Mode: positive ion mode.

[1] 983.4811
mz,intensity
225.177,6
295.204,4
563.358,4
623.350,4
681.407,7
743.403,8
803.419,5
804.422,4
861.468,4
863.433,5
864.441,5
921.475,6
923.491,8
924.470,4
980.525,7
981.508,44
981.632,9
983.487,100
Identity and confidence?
Best ion formula, uncertain: C47H76NaO20+. Retention time: 396 s.

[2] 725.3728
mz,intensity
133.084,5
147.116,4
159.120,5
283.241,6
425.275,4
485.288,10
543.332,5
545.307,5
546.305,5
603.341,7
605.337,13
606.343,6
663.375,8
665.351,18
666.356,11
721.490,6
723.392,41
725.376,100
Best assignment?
Best ion formula, uncertain: C35H58NaO14+. This scan alone may not settle the call. Retention time: 397 s.

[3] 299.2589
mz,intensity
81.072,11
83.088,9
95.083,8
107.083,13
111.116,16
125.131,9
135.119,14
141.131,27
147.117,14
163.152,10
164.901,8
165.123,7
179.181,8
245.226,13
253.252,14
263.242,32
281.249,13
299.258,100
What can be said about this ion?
Ion formula C18H35O3+; adduct and structure open. Retention time: 397 s.

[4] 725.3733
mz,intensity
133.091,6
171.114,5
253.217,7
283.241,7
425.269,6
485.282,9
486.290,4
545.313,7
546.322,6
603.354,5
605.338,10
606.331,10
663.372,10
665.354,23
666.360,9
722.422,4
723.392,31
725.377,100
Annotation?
Losses from the precursor: C2H4O2 to 665.354. No confident formula. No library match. Retention time: 398 s.

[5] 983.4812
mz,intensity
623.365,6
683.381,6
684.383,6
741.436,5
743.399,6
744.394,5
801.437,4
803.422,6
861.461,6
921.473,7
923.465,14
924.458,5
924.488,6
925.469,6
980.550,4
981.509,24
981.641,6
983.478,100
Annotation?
Best ion formula, uncertain: C47H76NaO20+. This scan alone may not settle the call. Confidence 0.82. Retention time: 398 s.
Annotated peaks: 623.365 C30H55O13+; 684.383 C37H57NaO10+•; 744.394 C37H60O15+•; 921.473 C44H73O20+; 983.478 precursor

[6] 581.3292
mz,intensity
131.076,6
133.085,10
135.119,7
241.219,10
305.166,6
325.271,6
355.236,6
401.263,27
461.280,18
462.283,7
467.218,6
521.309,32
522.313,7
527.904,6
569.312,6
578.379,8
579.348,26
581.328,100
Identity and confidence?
Best ion formula, uncertain: C31H49O10+. This scan alone may not settle the call. Retention time: 398 s.

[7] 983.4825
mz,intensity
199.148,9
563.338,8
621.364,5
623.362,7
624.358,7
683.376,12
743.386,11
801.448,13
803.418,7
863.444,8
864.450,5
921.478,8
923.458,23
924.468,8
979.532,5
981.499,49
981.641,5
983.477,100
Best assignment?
Best ion formula, uncertain: C47H76NaO20+. Confidence 0.68. Retention time: 398 s.
Annotated peaks: 199.148 C15H19+; 683.376 C37H56NaO10+; 803.418 C41H64NaO14+; 863.444 C45H67O16+; 921.478 C46H74NaO17+; 923.458 C45H72NaO18+; 983.477 precursor

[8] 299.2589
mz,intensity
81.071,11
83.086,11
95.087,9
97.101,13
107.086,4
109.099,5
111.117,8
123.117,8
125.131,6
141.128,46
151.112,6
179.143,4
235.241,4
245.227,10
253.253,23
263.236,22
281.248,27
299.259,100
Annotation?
Ion C18H35O3+, likely [M+H]+ of C18H34O3; structure open. Confidence 0.88. Retention time: 399 s.
Possible structures for C18H34O3 [M+H]+ (probability): 10-Oxooctadecanoic acid, CCCCCCCCC(=O)CCCCCCCCC(=O)O (0.26); FA 18:1+1O, CCCCCCCCC1OC1CCCCCCCC(=O)O (0.05); none of these (0.69)
Annotated peaks: 81.071 C6H9+; 83.086 C6H11+; 97.101 C7H13+; 107.086 C8H11+; 111.117 C8H15+; 123.117 C9H15+; 125.131 C9H17+; 151.112 C10H15O+; 235.241 C17H31+; 245.227 C18H29+; 253.253 C17H33O+; 263.236 C18H31O+; 281.248 C18H33O2+; 299.259 precursor

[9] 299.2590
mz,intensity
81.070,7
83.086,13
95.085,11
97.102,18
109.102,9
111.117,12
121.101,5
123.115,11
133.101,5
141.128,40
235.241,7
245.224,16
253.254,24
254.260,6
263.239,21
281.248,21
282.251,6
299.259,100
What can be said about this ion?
Ion C18H35O3+, likely [M+H]+ of C18H34O3; structure open. Retention time: 400 s.

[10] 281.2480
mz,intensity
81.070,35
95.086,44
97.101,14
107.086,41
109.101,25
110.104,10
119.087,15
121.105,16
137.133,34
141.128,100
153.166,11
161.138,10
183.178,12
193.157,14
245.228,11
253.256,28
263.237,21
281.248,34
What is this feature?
Ion formula C18H33O2+; adduct and structure open. This scan alone may not settle the call. Confidence 0.98. Retention time: 400 s.
Annotated peaks: 81.070 C6H9+; 95.086 C7H11+; 97.101 C7H13+; 107.086 C8H11+; 109.101 C8H13+; 137.133 C10H17+; 141.128 C9H17O+; 193.157 C13H21O+; 263.237 C18H31O+; 281.248 precursor

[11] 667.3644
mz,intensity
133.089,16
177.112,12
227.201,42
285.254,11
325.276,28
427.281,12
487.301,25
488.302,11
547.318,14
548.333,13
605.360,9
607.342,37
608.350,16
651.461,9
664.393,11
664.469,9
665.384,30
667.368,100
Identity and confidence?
Losses from the precursor: C2H4O2 to 607.342, C6H12O6 to 487.301. No confident formula. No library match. Retention time: 400 s.

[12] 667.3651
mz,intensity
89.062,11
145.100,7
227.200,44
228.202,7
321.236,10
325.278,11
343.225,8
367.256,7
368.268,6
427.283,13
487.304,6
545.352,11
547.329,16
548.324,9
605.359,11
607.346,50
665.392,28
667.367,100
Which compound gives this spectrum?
Small ions: 145.100 C11H13+. No confident formula. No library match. Retention time: 401 s.

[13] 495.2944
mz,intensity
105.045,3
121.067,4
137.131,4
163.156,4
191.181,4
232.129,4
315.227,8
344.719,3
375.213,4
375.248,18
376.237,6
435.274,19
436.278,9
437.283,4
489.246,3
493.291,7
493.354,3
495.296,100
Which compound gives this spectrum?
Losses from the precursor: C2H4O2 to 435.274. Small ions: 163.156 C6H19N4O+. No confident formula. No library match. Retention time: 402 s.

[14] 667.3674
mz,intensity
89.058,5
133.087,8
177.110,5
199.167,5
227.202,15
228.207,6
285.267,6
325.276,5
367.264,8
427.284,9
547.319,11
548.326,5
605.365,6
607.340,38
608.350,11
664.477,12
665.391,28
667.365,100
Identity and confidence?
No confident formula. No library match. Retention time: 402 s.

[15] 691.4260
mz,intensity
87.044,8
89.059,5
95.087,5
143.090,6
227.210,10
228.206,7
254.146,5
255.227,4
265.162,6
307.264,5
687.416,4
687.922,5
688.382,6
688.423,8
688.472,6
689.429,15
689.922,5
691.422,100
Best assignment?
Best ion formula, uncertain: C33H64NaO13+. Another ion of the same compound would help confirm this. Retention time: 402 s.

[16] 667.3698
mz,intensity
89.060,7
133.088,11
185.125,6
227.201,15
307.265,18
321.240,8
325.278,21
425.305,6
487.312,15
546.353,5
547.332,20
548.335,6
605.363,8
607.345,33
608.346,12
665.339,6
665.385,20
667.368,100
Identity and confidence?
Losses from the precursor: C2H4O2 to 607.345. Small ions: 89.060 C4H9O2+. Often a marker: 89.060 (polyethylene glycol unit); isomers are possible. No confident formula. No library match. Retention time: 403 s.

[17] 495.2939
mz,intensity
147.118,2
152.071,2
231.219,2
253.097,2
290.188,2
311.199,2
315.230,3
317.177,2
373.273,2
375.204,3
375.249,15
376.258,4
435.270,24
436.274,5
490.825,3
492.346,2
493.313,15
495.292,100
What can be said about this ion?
Best ion formula, uncertain: C25H44NaO8+. This scan alone may not settle the call. Confidence 0.78. Retention time: 403 s.
Annotated peaks: 315.230 C19H32NaO2+; 373.273 C24H37O3+; 375.249 C21H36NaO4+; 435.270 C23H40NaO6+; 495.292 precursor

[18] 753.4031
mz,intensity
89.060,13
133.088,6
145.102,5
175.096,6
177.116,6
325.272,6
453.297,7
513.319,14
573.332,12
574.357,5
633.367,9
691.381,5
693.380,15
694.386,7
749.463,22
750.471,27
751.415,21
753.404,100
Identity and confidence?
Losses from the precursor: C2H4O2 to 693.380. Small ions: 145.102 C11H13+, 89.060 C4H9O2+. Often a marker: 89.060 (polyethylene glycol unit); isomers are possible. No confident formula. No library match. Retention time: 403 s.

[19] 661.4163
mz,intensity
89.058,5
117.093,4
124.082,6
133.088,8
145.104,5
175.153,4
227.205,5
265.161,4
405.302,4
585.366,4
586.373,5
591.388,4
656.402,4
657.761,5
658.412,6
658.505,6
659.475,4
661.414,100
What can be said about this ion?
Best ion formula, uncertain: C34H61O12+. This scan alone may not settle the call. Retention time: 406 s.

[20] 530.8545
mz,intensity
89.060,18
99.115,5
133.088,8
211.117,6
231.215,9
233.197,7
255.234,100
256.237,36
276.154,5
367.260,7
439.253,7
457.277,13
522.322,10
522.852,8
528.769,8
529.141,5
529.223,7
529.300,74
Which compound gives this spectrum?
Small ions: 89.060 C4H9O2+. Often a marker: 89.060 (polyethylene glycol unit); isomers are possible. No confident formula. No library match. Retention time: 406 s.

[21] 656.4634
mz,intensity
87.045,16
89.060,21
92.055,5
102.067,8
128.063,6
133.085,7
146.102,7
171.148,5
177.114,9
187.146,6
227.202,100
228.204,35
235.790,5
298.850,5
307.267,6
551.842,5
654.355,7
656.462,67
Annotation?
Small ions: 89.060 C4H9O2+, 87.045 C4H7O2+. Often a marker: 89.060 (polyethylene glycol unit); isomers are possible. No confident formula. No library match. Retention time: 406 s.

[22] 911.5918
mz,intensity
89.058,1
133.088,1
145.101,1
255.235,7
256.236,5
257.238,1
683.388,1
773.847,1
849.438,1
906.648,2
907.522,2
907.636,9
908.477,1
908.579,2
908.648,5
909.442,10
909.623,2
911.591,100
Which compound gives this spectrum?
Ion formula C44H88NaO17+; adduct and structure open. Another ion of the same compound would help confirm this. Retention time: 407 s.

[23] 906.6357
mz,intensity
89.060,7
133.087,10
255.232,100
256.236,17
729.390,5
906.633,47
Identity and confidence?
[M+NH4]+ of C44H88O17; probably CCCCCCCCCCCCCC(=O)OCCOCCOCCOCCOCCOCCOCCOCCOCCOCCOCCOCCOCCOCCOCCO or a near isomer. Class: Fatty Acyls. Confidence 0.75. Retention time: 407 s.
Possible structures for C44H88O17 [M+NH4]+ (probability): CCCCCCCCCCCCCC(=O)OCCOCCOCCOCCOCCOCCOCCOCCOCCOCCOCCOCCOCCOCCOCCO (0.75); none of these (0.25)
Annotated peaks: 89.060 C4H9O2+; 255.232 C16H31O2+; 906.633 precursor

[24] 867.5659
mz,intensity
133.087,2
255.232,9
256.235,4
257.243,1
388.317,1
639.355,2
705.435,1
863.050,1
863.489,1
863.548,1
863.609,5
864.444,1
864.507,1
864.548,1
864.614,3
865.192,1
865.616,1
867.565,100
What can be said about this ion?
Best ion formula, uncertain: C42H84NaO16+. Another ion of the same compound would help confirm this. Retention time: 408 s.

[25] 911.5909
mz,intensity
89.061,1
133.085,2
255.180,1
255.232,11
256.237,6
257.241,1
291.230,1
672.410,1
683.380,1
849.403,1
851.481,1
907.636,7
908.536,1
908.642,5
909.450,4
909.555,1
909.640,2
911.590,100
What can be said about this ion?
[M+Na]+ of C44H88O17; probably CCCCCCCCCCCCCC(=O)OCCOCCOCCOCCOCCOCCOCCOCCOCCOCCOCCOCCOCCOCCOCCO or a near isomer. Retention time: 408 s.

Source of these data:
Organism or sample type: Homo sapiens
Mass spectrometer: maXis
Study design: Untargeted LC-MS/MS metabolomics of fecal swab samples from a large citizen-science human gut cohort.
This injection: clinical group: healthy; material: feces; extract: 90% ethanol, resuspended in 50% methanol
Project: AmericanGut3K dataset
Accession: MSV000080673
